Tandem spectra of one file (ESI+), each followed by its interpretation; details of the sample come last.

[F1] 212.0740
50.016:593[C4H2+•] 51.023:620[C4H3+ (loss of C6H11NO2S)] 53.039:464[C4H5+ (loss of C6H9NO2S)] 55.055:135[C4H7+ (loss of C6H7NO2S)] 56.965:158 70.065:309[C4H8N+ (loss of C6H6O2S)] 91.054:303[C7H7+ (loss of C3H7NO2S)] 95.049:999[C6H7O+ (loss of C4H7NOS)] 141.001:537[C6H5O2S+ (loss of C4H9N)] 212.074:341[C10H14NO2S+ (precursor)]
Assignment: Tentative composition C10H14NO2S+. RT 9.2 min.
Possible structures for C10H13NO2S [M+H]+ (probability): 1-(benzenesulfonyl)pyrrolidine, O=S(=O)(c1ccccc1)N1CCCC1: 0.44; something else: 0.56

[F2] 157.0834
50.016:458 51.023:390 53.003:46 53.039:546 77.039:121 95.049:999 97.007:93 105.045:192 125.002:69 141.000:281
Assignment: Candidate ion formulas, none certain: C6H14NaO3+ 0.10. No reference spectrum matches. RT 9.3 min.

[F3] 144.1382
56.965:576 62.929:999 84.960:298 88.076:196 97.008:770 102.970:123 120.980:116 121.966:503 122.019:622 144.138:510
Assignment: Likely formula C8H17NO ([M+H]+, ion C8H18NO+). Much of the strong signal is not assigned to this ion. RT 9.2 min.

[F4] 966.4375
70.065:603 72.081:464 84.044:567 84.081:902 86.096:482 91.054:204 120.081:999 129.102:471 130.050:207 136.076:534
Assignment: Low-mass fragments fit 136.076 C8H10NO+, 130.050 C5H8NO3+, 129.102 C6H13N2O+, 120.081 C8H10N+, 91.054 C7H7+, 86.096 C5H12N+, 84.081 C5H10N+, 84.044 C4H6NO+, 72.081 C4H10N+, 70.065 C4H8N+. Commonly read as 136.076 (tyrosine immonium), 120.081 (phenylalanine immonium), 91.054 (benzyl or tropylium), though other structures fit. Formula: undetermined. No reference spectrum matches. RT 9.4 min.

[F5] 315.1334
51.023:33 55.018:41[C3H3O+] 57.034:46[C3H5O+] 60.081:117[C3H10N+] 65.039:49[C5H5+] 69.070:37 85.028:999[C4H5O2+] 86.032:55 91.054:30 315.134:475[C17H19N2O4+ (precursor)]
Assignment: Ion formula C17H19N2O4+; adduct and structure open. A better scan would help confirm this. RT 9.3 min.

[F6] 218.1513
50.016:620[C4H2+•] 51.023:866[C4H3+ (loss of C8H18NNaO)] 52.027:196 53.039:525[C4H5+ (loss of C8H16NNaO)] 95.049:999[C6H7O+ (loss of C6H14NNa)] 96.052:342 141.000:281 143.999:245 161.026:220 218.152:546[C12H21NNaO+ (precursor)]
Assignment: Likely formula C12H21NO ([M+Na]+, ion C12H21NNaO+). Another ion of the same compound would help confirm this. RT 9.2 min.

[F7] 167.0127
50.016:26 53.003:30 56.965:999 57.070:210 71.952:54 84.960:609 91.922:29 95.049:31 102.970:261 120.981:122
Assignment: Reads as inorganic or metal-containing ion. RT 9.4 min.

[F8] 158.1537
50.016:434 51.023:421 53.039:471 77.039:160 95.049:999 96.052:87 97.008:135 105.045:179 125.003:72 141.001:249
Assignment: Tentative composition C9H20NO+. This spectrum alone may not be enough to confirm it. Much of the strong signal is not assigned to this ion. RT 9.3 min.

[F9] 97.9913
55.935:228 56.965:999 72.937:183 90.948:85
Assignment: Reads as inorganic or metal-containing ion. RT 9.2 min.

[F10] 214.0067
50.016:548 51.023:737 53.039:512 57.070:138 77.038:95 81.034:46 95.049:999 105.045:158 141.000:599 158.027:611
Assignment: Formula: undetermined. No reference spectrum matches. RT 9.1 min.

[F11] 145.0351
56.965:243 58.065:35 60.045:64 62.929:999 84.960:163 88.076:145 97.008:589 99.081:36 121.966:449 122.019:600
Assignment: Formula: undetermined. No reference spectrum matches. RT 9.2 min.

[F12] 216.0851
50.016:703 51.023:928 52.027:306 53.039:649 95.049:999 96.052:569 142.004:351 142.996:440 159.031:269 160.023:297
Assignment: Neutral losses: C4H8 to 160.023. Low-mass fragments fit 95.049 C6H7O+, 53.039 C4H5+, 51.023 C4H3+. Formula: undetermined. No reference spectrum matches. RT 9.2 min.

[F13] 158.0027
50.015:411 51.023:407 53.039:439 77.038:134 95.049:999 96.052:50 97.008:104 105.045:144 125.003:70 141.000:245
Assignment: Formula: undetermined. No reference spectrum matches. RT 9.1 min.

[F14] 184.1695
55.055:250[C4H7+ (loss of C7H15NO)] 55.935:84 56.965:120 57.070:107[C4H9+ (loss of C7H13NO)] 69.070:141[C5H9+ (loss of C6H13NO)] 72.937:75 84.960:61 137.971:73 155.982:56 184.170:999[C11H22NO+ (precursor)]
Assignment: Tentative composition C11H22NO+. RT 9.1 min.

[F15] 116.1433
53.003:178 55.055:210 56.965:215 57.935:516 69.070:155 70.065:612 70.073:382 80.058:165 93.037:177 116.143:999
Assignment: Formula: undetermined. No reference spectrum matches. RT 9.2 min.

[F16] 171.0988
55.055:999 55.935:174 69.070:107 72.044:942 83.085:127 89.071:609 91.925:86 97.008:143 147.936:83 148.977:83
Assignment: Formula: undetermined. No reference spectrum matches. RT 9.3 min.

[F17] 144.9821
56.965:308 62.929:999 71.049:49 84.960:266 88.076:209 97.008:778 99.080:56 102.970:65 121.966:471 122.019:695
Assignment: Reads as inorganic or metal-containing ion. A better scan would help confirm this. RT 9.2 min.

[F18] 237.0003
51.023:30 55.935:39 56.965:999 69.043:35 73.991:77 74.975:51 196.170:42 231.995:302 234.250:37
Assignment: Reads as calcium adduct ion (CaC8H9N2O2S+). RT 9.2 min.

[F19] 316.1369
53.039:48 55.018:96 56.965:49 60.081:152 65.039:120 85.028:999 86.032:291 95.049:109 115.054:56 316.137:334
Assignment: Tentative composition C17H19N2O4+. What was isolated is the M+1 isotope of that ion. RT 9.3 min.

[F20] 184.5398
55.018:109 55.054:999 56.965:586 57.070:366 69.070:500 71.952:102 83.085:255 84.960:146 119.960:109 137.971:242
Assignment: Reads as inorganic or metal-containing ion. A better scan would help confirm this. RT 9.2 min.

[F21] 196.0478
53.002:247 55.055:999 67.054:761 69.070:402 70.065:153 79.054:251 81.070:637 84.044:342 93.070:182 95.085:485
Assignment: Low-mass fragments fit 84.044 C4H6NO+. Commonly read as 84.044 (glutamate or glutamine fragment), though other structures fit. Formula: undetermined. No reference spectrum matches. RT 9.2 min.

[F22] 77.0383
50.016:460[C4H2+•] 51.023:999[C4H3+ (loss of C2H2)] 53.003:46 53.039:159 55.935:137 61.296:21 61.967:21 72.937:97 77.039:135[C6H5+ (precursor)]
Assignment: Tentatively Phenol, Oc1ccccc1 (C6H6O, [M+H-H2O]+). RT 9.1 min.
Possible structures for C6H6O [M+H-H2O]+ (probability): Phenol, Oc1ccccc1: 0.68; something else: 0.32

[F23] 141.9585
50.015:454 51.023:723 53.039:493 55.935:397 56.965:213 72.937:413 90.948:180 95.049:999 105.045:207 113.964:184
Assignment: Reads as iron adduct ion (FeC3H4NO2+). RT 9.3 min.

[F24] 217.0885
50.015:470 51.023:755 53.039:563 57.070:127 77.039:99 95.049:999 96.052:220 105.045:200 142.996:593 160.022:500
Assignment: Low-mass fragments fit 95.049 C6H7O+, 57.070 C4H9+, 53.039 C4H5+, 51.023 C4H3+. Formula: undetermined. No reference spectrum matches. RT 9.2 min.

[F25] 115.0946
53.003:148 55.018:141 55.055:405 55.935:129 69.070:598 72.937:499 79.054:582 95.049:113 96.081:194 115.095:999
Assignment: Tentatively Caprolactam, OC1=NCCCCC1 (C6H11NO, [M+H]+). What was isolated is the M+1 isotope of that ion. RT 9.3 min.

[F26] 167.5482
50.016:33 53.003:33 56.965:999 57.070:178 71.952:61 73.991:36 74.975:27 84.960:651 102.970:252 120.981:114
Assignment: Reads as inorganic or metal-containing ion. RT 9.2 min.

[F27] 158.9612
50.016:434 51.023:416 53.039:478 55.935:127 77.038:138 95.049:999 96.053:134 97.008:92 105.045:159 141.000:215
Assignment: Formula: undetermined. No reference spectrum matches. RT 9.3 min.

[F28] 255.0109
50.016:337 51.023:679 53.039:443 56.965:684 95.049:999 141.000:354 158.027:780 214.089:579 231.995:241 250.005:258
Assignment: Low-mass fragments fit 53.039 C4H5+, 51.023 C4H3+. Formula: undetermined. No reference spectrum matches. RT 9.3 min.

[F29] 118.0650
50.016:499[C4H2+•] 51.023:924[C4H3+ (loss of C4H5N)] 53.003:116 53.039:459[C4H5+ (loss of C4H3N)] 58.065:317 77.039:179[C6H5+ (loss of C2H3N)] 95.049:999 96.053:45 105.045:172 118.065:969[C8H8N+ (precursor)]
Assignment: Ion formula C8H8N+; adduct and structure open. RT 9.3 min.

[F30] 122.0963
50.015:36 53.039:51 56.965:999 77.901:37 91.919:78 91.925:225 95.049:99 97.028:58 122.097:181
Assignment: Tentative composition C8H12N+. Much of the strong signal is not assigned to this ion. RT 9.1 min.

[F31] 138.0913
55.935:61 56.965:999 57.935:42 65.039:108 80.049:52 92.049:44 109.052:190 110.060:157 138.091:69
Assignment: Ion formula C8H12NO+; adduct and structure open. Much of the strong signal is not assigned to this ion. RT 9.2 min.

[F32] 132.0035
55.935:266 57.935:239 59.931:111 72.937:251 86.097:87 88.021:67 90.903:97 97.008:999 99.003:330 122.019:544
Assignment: Reads as inorganic or metal-containing ion. A better scan would help confirm this. RT 9.2 min.

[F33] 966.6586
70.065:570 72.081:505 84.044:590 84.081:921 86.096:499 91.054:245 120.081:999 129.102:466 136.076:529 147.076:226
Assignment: Low-mass fragments fit 147.076 C5H11N2O3+, 136.076 C8H10NO+, 129.102 C6H13N2O+, 120.081 C8H10N+, 91.054 C7H7+, 86.096 C5H12N+, 84.081 C5H10N+, 84.044 C4H6NO+, 72.081 C4H10N+, 70.065 C4H8N+. Commonly read as 136.076 (tyrosine immonium), 120.081 (phenylalanine immonium), 91.054 (benzyl or tropylium), though other structures fit. Formula: undetermined. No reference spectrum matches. RT 9.4 min.

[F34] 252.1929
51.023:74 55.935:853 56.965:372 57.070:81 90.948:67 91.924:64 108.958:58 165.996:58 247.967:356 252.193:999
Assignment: Ion formula C13H27NNaO2+; adduct and structure open. Another ion of the same compound would help confirm this. Much of the strong signal is not assigned to this ion. RT 9.3 min.

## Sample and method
Organism: Homo sapiens
Instrument: Q Exactive
Sample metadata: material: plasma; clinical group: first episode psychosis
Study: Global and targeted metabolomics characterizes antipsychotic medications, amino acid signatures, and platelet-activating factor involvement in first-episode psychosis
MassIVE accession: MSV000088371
